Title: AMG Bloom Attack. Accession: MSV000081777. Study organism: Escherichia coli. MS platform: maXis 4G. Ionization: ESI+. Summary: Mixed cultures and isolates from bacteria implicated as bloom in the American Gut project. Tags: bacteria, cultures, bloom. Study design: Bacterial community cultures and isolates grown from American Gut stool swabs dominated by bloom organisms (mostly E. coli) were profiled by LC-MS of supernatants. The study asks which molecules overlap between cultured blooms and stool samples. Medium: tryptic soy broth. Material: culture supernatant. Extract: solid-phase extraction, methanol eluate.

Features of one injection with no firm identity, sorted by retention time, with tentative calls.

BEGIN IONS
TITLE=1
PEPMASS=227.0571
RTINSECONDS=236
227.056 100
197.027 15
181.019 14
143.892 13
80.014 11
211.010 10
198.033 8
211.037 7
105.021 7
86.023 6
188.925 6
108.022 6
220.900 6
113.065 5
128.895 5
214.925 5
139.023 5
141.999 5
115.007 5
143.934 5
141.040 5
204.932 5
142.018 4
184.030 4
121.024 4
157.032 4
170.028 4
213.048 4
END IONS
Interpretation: Small ions: 86.023 C3H4NO2+, 80.014 C4H2NO+.

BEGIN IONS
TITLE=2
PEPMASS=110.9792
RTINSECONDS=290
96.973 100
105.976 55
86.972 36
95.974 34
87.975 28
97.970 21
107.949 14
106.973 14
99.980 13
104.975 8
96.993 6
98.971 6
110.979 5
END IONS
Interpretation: Likely inorganic or metal-containing ion.

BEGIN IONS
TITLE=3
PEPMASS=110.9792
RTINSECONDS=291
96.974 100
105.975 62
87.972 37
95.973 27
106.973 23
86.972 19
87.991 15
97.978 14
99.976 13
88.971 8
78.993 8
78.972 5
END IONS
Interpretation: Likely inorganic or metal-containing ion.

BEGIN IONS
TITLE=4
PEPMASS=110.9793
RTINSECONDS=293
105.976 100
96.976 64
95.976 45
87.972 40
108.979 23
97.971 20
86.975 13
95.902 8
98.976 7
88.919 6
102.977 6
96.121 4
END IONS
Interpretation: Likely inorganic or metal-containing ion.

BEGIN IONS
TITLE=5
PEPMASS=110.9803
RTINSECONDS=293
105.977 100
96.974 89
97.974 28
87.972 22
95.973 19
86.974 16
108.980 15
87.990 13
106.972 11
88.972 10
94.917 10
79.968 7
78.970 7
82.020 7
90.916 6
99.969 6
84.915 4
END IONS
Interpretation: Likely inorganic or metal-containing ion.

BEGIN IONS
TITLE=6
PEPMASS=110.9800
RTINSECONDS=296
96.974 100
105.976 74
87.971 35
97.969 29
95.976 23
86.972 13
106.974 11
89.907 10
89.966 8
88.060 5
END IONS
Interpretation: Likely inorganic or metal-containing ion.

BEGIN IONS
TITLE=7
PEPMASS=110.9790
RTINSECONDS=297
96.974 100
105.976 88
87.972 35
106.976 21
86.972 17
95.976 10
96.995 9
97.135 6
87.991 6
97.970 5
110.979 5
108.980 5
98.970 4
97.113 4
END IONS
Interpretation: Likely inorganic or metal-containing ion.

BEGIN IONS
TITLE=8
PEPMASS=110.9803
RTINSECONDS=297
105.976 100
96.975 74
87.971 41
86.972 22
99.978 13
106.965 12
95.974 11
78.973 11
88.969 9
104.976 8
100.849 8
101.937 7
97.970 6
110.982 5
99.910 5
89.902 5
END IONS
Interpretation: Likely inorganic or metal-containing ion.

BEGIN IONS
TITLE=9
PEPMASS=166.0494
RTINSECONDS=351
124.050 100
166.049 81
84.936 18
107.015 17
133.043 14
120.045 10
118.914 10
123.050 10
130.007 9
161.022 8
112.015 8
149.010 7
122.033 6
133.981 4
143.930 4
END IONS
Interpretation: C8H8NO3+; most likely C8H7NO3 as [M+H]+. No structure assigned. A better scan would help confirm this.
Fragment ions: 120.045 = C7H6NO+ (CH2O2 lost); 166.049 = C8H8NO3+ precursor
Candidates for C8H7NO3 [M+H]+, with the chance of each: Formylanthranilic acid, O=CNc1ccccc1C(=O)O 0.18; Noradrenochrome oxidised, O=C1C=C2C(=NCC2O)CC1=O 0.07; 2-Hydroxy-4H-benzo[1,4]oxazin-3-one, O=C1Nc2ccccc2OC1O 0.04; other 0.71

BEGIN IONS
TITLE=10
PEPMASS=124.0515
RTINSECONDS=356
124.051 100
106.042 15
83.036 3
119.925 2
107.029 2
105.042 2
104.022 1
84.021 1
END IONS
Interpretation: Ion formula C5H6N3O+; adduct and structure open. A better scan would help confirm this.

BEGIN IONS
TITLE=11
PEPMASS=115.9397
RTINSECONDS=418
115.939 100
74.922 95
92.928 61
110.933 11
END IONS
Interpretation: Likely inorganic or metal-containing ion.

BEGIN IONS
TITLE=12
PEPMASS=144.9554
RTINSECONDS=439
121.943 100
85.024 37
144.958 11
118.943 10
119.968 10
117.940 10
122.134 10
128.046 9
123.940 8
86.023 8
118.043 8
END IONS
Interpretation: Likely inorganic or metal-containing ion. A better scan would help confirm this.

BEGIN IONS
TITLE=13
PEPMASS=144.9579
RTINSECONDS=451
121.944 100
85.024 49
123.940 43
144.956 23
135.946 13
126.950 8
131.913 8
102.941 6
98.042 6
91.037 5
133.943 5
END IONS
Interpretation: Likely inorganic or metal-containing ion.

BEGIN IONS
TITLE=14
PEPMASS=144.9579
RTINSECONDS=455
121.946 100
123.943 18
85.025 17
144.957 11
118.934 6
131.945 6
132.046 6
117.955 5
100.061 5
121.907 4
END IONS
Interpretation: Likely inorganic or metal-containing ion.

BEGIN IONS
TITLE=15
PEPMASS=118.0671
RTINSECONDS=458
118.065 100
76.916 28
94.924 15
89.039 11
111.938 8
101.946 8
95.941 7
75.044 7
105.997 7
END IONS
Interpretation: Small ions: 89.039 C7H5+.

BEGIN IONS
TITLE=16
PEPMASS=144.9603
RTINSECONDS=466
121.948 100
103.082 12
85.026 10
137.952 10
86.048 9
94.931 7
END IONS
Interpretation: Likely inorganic or metal-containing ion. A better scan would help confirm this.

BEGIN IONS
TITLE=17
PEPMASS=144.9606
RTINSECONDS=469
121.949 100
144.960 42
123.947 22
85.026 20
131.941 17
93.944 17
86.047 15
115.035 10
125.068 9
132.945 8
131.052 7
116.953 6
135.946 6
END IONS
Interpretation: Likely inorganic or metal-containing ion.

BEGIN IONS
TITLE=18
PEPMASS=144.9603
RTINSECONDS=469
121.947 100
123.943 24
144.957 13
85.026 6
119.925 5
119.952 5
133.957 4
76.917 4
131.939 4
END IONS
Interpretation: Likely inorganic or metal-containing ion.

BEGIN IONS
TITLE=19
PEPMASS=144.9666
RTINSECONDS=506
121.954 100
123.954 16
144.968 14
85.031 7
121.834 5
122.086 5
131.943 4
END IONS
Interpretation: Likely inorganic or metal-containing ion.
